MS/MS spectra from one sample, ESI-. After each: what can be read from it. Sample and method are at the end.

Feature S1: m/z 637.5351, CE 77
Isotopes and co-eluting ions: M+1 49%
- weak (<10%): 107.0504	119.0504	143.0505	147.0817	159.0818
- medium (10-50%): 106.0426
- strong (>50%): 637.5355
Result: Likely 2-octaprenylphenol, CC(C)=CCCC(C)=CCCC(C)=CCCC(C)=CCCC(C)=CCCC(C)=CCCC(C)=CCCC(C)=CCc1ccccc1O (C46H70O, [M-H]-). Likely class: Prenol lipids. Estimated probability 0.72. Retention 39 s.
Peaks: 106.0426 C7H6O-• | 107.0504 C7H7O- (*Cc1ccccc1O) | 119.0504 C8H7O- | 143.0505 C10H7O- | 147.0817 C10H11O- (*C(C)=CCc1ccccc1O) | 159.0818 C11H11O- (*CC(C)=CCc1ccccc1O) | 637.5355 C46H69O- precursor
Ranked candidates for C46H70O [M-H]-: 2-octaprenylphenol, CC(C)=CCCC(C)=CCCC(C)=CCCC(C)=CCCC(C)=CCCC(C)=CCCC(C)=CCCC(C)=CCc1ccccc1O 0.72 | something else 0.28

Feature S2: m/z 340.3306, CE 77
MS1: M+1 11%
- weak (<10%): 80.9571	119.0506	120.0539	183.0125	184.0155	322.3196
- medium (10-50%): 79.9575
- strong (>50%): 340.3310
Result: Ion formula probably C22H43O2-. What was isolated is the M+1 isotope of that ion. Retention 43 s.

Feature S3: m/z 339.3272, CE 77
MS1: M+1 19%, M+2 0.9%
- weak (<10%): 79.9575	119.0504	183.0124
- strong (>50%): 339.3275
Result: Ion formula probably C22H43O2-. Possibly formed in the source. Retention 42 s.

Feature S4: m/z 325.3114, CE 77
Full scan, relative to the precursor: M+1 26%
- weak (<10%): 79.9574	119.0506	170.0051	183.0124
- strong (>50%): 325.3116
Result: Ion formula probably C21H41O2-. Retention 42 s.

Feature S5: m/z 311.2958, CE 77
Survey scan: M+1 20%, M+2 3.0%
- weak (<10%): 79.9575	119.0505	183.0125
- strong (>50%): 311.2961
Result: Ion C20H39O2-, likely [M-H]- of C20H40O2; structure open. Retention 43 s.

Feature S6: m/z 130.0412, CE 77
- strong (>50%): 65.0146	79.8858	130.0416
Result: Ion C7H4N3-, likely [M-H]- of C7H5N3; structure open. A better scan would help confirm this. Estimated probability 0.92. Retention 41 s.
Peaks: 65.0146 C3HN2- | 130.0416 C7H4N3- precursor
Ranked candidates for C7H5N3 [M-H]-: 2-methylprop-1-ene-1,1,3-tricarbonitrile, CC(CC#N)=C(C#N)C#N 0.44 | 2-(1,3-dihydropyrrol-2-ylidene)propanedinitrile, N#CC(C#N)=C1CC=CN1 0.07 | but-2-ene-1,1,4-tricarbonitrile, N#CCC=CC(C#N)C#N 0.05 | something else 0.44

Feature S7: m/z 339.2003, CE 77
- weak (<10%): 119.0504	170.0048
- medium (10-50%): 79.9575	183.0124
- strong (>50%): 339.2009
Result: Reads as calcium adduct ion (CaC13H35N2O3S-). Estimated probability 0.50. The spectrum may be mixed. Retention 42 s.

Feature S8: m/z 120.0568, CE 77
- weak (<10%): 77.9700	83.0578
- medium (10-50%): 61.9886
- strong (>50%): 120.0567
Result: Ion formula C6H6N3-; adduct and structure open. A better scan would help confirm this. Retention 41 s.

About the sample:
Source: Escherichia coli
Instrument: Thermo Orbitrap Exploris 240
Preparation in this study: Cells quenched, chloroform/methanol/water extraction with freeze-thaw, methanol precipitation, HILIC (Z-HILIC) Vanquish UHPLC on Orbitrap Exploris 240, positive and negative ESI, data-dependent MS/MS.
Dose: 4x MIC
Time: 0 h
Strain: clinical isolate
Material: bacterial cell pellet
Project: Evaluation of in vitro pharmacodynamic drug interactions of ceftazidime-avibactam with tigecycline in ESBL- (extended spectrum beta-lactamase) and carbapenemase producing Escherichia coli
